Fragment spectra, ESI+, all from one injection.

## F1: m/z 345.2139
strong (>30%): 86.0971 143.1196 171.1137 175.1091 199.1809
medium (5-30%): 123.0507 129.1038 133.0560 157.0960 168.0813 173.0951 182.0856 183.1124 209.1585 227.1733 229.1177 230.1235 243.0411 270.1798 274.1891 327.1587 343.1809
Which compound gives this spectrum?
Best ion formula, uncertain: C15H29N4O5+. This scan alone may not settle the call. It comes off at 1.3 min.
Peaks:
- 86.0971: C5H12N+
- 157.0960: C7H13N2O2+
- 168.0813: C12H10N+
- 173.0951: C12H13O+
- 175.1091: C10H13N3+•
- 183.1124: C9H15N2O2+
- 199.1809: C11H23N2O+
- 209.1585: C7H21N4O3+
- 227.1733: C12H23N2O2+
- 229.1177: C10H17N2O4+
- 270.1798: C13H24N3O3+ (loss of C2H5NO2)

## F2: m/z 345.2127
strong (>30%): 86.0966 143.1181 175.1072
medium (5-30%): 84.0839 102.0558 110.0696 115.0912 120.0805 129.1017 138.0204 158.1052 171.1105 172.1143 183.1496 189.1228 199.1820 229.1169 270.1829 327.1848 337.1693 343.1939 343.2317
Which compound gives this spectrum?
Best ion formula, uncertain: C15H29N4O5+. This scan alone may not settle the call. It comes off at 1.3 min.
Peaks:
- 86.0966: C5H12N+
- 110.0696: C5H8N3+
- 129.1017: C6H13N2O+
- 143.1181: C7H15N2O+
- 175.1072: C7H15N2O3+
- 183.1496: C10H19N2O+
- 189.1228: C8H17N2O3+
- 229.1169: C10H17N2O4+

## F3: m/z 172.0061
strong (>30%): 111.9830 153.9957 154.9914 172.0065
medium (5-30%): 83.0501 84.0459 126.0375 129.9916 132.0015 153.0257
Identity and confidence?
The ion is C6H6NO3S+. This scan alone may not settle the call. It comes off at 1.3 min.

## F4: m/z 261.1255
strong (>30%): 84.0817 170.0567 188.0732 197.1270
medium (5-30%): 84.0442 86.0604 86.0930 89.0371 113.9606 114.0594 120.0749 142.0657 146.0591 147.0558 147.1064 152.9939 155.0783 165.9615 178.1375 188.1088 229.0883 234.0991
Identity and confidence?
The ion is C14H17N2O3+. This scan alone may not settle the call. It comes off at 1.3 min.

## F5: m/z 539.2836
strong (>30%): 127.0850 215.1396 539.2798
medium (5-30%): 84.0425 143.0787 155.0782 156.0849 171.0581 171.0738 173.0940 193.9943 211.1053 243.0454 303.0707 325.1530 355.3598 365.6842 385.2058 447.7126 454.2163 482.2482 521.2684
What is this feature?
C24H39N6O8+; most likely C24H38N6O8 as [M+H]+. No structure assigned. Likely class: Polypeptides. This scan alone may not settle the call. It comes off at 1.3 min.
Peaks:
- 215.1396: C10H19N2O3+
- 243.0454: C6H7N6O5+
- 325.1530: C16H23NO6+•
- 385.2058: C17H29N4O6+
- 454.2163: C21H32N3O8+ (loss of C3H7N3)
- 482.2482: C23H36N3O8+ (loss of CH3N3)
- 521.2684: C24H37N6O7+ (loss of H2O)
- 539.2798: C24H39N6O8+ precursor
Chance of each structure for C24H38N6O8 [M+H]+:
- CC(C)C(NC(=O)C1CCCN1C(=O)CNC(=O)C1CC(O)CN1C(=O)C1CCCN1C(=O)CN)C(=O)O (in silico) 0.16
- not listed 0.84

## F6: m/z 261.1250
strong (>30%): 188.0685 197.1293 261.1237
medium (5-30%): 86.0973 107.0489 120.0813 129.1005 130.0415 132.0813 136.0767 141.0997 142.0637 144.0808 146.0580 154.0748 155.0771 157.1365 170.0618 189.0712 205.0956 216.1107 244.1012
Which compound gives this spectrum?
[M+H]+ of C14H16N2O3; a weak lead is cyclo(tyrosyl-prolyl), O=C1NC(Cc2ccc(O)cc2)C(=O)N2CCCC12 or something close to it. It comes off at 1.4 min.

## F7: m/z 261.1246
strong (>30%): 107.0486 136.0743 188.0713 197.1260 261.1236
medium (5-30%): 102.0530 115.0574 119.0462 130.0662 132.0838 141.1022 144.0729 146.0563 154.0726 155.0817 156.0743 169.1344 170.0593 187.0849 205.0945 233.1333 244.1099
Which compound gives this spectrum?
The ion is C14H17N2O3+. It comes off at 1.4 min.

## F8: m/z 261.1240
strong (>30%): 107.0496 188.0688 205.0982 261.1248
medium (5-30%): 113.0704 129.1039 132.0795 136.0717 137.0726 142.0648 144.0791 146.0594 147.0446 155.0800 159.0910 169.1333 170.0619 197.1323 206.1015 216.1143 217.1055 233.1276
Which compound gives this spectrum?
Losses from the precursor: CO to 233.1276. Low-mass fragments fit 142.0648 C10H8N+, 113.0704 C5H9N2O+, 107.0496 C7H7O+. No formula scored well. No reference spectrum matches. It comes off at 1.4 min.

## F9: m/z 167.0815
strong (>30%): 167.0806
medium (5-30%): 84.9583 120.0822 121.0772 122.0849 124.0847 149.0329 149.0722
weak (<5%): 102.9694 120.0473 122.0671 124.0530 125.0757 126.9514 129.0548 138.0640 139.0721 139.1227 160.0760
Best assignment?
C8H11N2O2+; most likely C8H10N2O2 as [M+H]+. No structure assigned. It comes off at 1.4 min.

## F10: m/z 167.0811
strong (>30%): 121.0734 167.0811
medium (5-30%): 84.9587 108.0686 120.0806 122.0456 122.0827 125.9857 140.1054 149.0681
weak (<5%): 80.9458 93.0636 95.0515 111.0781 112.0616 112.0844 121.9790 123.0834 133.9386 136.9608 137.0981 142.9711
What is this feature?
C8H11N2O2+; most likely C8H10N2O2 as [M+H]+. No structure assigned. It comes off at 1.4 min.

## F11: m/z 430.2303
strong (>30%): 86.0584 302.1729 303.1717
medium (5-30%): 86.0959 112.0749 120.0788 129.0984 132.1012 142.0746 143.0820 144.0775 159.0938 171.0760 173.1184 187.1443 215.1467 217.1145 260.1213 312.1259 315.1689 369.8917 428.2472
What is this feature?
C18H32N5O7+; most likely C18H31N5O7 as [M+H]+. No structure assigned. Likely class: Carboxylic acids and derivatives. This scan alone may not settle the call. It comes off at 1.4 min.
Peaks:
- 86.0959: C5H12N+
- 112.0749: C6H10NO+
- 132.1012: C6H14NO2+
- 143.0820: C6H11N2O2+
- 171.0760: C7H11N2O3+
- 187.1443: C9H19N2O2+
- 260.1213: C10H18N3O5+
Chance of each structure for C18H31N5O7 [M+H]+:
- CC(C)CC(NC(=O)CN)C(=O)N1CC(O)CC1C(=O)NCC(=O)NC(C)C(=O)O (in silico) 0.08
- CCC(C)C(NC(=O)CN)C(=O)N1CC(O)CC1C(=O)NCC(=O)NC(C)C(=O)O (in silico) 0.03
- not listed 0.89

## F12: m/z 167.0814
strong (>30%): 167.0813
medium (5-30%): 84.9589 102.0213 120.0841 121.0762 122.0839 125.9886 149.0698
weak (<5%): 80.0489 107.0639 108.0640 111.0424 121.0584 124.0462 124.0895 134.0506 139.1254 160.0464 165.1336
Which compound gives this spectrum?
C8H11N2O2+; most likely C8H10N2O2 as [M+H]+. No structure assigned. It comes off at 1.4 min.
Peaks:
- 80.0489: C5H6N+ (loss of C3H5NO2)
- 111.0424: C6H7O2+ (loss of C2H4N2)
- 121.0762: C7H9N2+ (loss of CH2O2)
- 122.0839: C7H10N2+•
- 149.0698: C8H9N2O+ (loss of H2O)
- 167.0813: C8H11N2O2+ precursor

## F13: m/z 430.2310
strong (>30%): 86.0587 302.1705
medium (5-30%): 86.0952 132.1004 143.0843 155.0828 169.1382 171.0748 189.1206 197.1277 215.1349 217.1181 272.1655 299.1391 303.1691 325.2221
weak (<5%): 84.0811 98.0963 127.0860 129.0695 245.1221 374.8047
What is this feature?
C18H32N5O7+; most likely C18H31N5O7 as [M+H]+. No structure assigned. Likely class: Carboxylic acids and derivatives. This scan alone may not settle the call. It comes off at 1.4 min.
Peaks:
- 84.0811: C5H10N+
- 86.0587: C4H8NO+
- 86.0952: C5H12N+
- 98.0963: C6H12N+
- 127.0860: C6H11N2O+
- 129.0695: C10H9+
- 132.1004: C6H14NO2+
- 143.0843: C11H11+
- 171.0748: C7H11N2O3+
- 197.1277: C10H17N2O2+
- 217.1181: C9H17N2O4+
- 245.1221: C9H17N4O4+
- 299.1391: C17H19N2O3+
- 302.1705: C13H24N3O5+
- 303.1691: C17H23N2O3+
- 325.2221: C16H29N4O3+

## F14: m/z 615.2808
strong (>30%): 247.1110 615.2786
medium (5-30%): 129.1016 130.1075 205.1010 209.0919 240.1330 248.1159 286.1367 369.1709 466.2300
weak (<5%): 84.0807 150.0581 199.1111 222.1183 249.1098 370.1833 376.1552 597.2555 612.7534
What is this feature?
C26H43N6O9S+; most likely C26H42N6O9S as [M+H]+. No structure assigned. It comes off at 1.5 min.
Peaks:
- 84.0807: C5H10N+
- 129.1016: C6H13N2O+
- 150.0581: C5H12NO2S+
- 199.1111: C14H15O+
- 209.0919: C10H13N2O3+
- 222.1183: C6H16N5O4+
- 240.1330: C11H18N3O3+
- 615.2786: C26H43N6O9S+ precursor

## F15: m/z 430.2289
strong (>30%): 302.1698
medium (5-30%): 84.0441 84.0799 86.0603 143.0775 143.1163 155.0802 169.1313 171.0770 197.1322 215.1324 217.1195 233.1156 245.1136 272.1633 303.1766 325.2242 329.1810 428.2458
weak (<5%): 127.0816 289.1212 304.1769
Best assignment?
C18H32N5O7+; most likely C18H31N5O7 as [M+H]+. No structure assigned. Likely class: Carboxylic acids and derivatives. This scan alone may not settle the call. It comes off at 1.5 min.
Peaks:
- 84.0441: C4H6NO+
- 84.0799: C5H10N+
- 86.0603: C4H8NO+
- 155.0802: C7H11N2O2+
- 171.0770: C10H9N3+•
- 197.1322: C15H17+
- 233.1156: C14H17O3+
- 245.1136: C10H17N2O5+
- 302.1698: C13H24N3O5+
- 325.2242: C16H29N4O3+
- 329.1810: C14H25N4O5+

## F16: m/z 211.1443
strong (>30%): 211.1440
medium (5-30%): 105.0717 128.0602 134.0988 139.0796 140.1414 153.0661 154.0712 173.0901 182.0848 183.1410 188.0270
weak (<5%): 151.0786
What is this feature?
Best ion formula, uncertain: C11H19N2O2+. This scan alone may not settle the call. It comes off at 1.5 min.

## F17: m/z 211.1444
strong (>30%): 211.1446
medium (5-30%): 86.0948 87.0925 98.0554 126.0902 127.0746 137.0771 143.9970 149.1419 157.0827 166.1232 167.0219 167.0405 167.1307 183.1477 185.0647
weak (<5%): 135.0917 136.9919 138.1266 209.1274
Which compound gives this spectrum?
C11H19N2O2+; most likely C11H18N2O2 as [M+H]+. No structure assigned. It comes off at 1.5 min.
Peaks:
- 86.0948: C5H12N+
- 87.0925: C4H11N2+
- 126.0902: C7H12NO+ (loss of C4H7NO)
- 127.0746: C7H11O2+ (loss of C4H8N2)
- 135.0917: C8H11N2+ (loss of C3H8O2)
- 138.1266: C9H16N+ (loss of C2H3NO2)
- 166.1232: C10H16NO+ (loss of CH3NO)
- 183.1477: C10H19N2O+ (loss of CO)
- 211.1446: C11H19N2O2+ precursor

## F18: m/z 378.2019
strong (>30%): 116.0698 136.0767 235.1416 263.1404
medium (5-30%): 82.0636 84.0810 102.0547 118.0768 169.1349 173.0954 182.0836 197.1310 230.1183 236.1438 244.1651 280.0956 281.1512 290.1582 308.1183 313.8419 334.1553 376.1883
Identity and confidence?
Best ion formula, uncertain: C19H28N3O5+. Likely class: Carboxylic acids and derivatives. It comes off at 1.5 min.
Peaks:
- 82.0636: C5H8N+
- 84.0810: C5H10N+
- 102.0547: C4H8NO2+
- 116.0698: C5H10NO2+
- 173.0954: C12H13O+
- 197.1310: C15H17+
- 230.1183: C14H16NO2+
- 235.1416: C13H19N2O2+
- 244.1651: C11H22N3O3+
- 263.1404: C17H17N3+•
Chance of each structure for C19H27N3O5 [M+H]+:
- Val-Tyr-Pro, CC(C)C(N)C(=O)NC(Cc1ccc(O)cc1)C(=O)N1CCCC1C(=O)O 0.20
- Tyr-Val-Pro, CC(C)C(NC(=O)C(N)Cc1ccc(O)cc1)C(=O)N1CCCC1C(=O)O 0.13
- not listed 0.67

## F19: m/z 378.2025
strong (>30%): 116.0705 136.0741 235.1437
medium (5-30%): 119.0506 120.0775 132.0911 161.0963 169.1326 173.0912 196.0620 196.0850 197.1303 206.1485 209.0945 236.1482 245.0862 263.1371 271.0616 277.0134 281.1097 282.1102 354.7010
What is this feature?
[M+H]+ of C19H27N3O5; a weak lead is Tyr-Val-Pro, CC(C)C(NC(=O)C(N)Cc1ccc(O)cc1)C(=O)N1CCCC1C(=O)O or something close to it. It comes off at 1.5 min.
Peaks:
- 116.0705: C5H10NO2+
- 136.0741: C8H10NO+
- 161.0963: C11H13O+
- 169.1326: C9H17N2O+
- 173.0912: C7H13N2O3+
- 196.0850: C12H10N3+
- 197.1303: C15H17+
- 206.1485: C8H20N3O3+
- 235.1437: C13H19N2O2+
- 263.1371: C14H19N2O3+
- 282.1102: C17H16NO3+ (loss of C2H12N2O2)
Chance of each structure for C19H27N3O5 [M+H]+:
- Tyr-Val-Pro, CC(C)C(NC(=O)C(N)Cc1ccc(O)cc1)C(=O)N1CCCC1C(=O)O 0.62
- Val-Tyr-Pro, CC(C)C(N)C(=O)NC(Cc1ccc(O)cc1)C(=O)N1CCCC1C(=O)O 0.06
- not listed 0.32

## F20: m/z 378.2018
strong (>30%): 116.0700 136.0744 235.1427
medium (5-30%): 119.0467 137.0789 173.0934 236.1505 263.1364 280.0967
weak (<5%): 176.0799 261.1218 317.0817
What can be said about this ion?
[M+H]+ of C19H27N3O5; a weak lead is Tyr-Val-Pro, CC(C)C(NC(=O)C(N)Cc1ccc(O)cc1)C(=O)N1CCCC1C(=O)O or something close to it. It comes off at 1.5 min.
Peaks:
- 116.0700: C5H10NO2+
- 119.0467: C6H5N3+•
- 136.0744: C8H10NO+
- 176.0799: C9H10N3O+
- 235.1427: C13H19N2O2+
- 236.1505: C13H20N2O2+•
- 261.1218: C14H17N2O3+
- 263.1364: C14H19N2O3+
Chance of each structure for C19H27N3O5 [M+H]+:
- Tyr-Val-Pro, CC(C)C(NC(=O)C(N)Cc1ccc(O)cc1)C(=O)N1CCCC1C(=O)O 0.68
- Val-Tyr-Pro, CC(C)C(N)C(=O)NC(Cc1ccc(O)cc1)C(=O)N1CCCC1C(=O)O 0.12
- not listed 0.20

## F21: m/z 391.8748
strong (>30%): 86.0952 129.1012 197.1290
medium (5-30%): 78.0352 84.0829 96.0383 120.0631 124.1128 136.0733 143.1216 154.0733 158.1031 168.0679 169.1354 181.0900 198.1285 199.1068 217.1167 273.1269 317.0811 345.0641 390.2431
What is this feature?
Low-mass fragments fit 124.1128 C8H14N+, 86.0952 C5H12N+. No formula scored well. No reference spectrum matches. It comes off at 1.5 min.

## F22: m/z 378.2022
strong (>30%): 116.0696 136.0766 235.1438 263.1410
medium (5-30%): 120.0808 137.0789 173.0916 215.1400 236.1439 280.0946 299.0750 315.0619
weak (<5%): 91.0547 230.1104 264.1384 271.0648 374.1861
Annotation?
Likely Tyr-Val-Pro, CC(C)C(NC(=O)C(N)Cc1ccc(O)cc1)C(=O)N1CCCC1C(=O)O or a close isomer (C19H27N3O5, [M+H]+). It comes off at 1.6 min.
Peaks:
- 91.0547: C7H7+
- 116.0696: C5H10NO2+
- 173.0916: C7H13N2O3+
- 235.1438: C13H19N2O2+
- 236.1439: C17H18N+
- 263.1410: C17H17N3+•
- 264.1384: C18H18NO+
Chance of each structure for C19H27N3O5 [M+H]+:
- Tyr-Val-Pro, CC(C)C(NC(=O)C(N)Cc1ccc(O)cc1)C(=O)N1CCCC1C(=O)O 0.75
- not listed 0.25

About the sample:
Organism listed for the study: Homo sapiens
MS platform: maXis
Run details: medium: reinforced clostridial medium; method: C18 reverse phase, positive ESI, maXis Impact HD; strain: Bacillus smithii 7 3 47FAA; material: culture supernatant; extract: SPE, 100% methanol elution; setting: aerobic
Study: HMP cultures full set
